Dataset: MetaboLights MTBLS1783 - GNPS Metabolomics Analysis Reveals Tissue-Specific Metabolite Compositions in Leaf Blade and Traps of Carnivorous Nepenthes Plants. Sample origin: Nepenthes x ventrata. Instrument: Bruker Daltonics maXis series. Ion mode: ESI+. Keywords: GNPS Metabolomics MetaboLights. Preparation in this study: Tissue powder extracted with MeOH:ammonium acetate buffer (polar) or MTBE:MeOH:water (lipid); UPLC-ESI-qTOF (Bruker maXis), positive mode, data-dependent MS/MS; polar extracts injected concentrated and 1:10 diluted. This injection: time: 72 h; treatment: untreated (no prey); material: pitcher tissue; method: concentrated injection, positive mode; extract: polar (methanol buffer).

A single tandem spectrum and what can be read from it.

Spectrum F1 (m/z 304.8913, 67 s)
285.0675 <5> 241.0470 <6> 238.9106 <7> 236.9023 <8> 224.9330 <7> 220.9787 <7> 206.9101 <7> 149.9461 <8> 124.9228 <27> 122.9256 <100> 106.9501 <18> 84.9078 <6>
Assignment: Likely inorganic or metal-containing ion. Confidence 0.80.
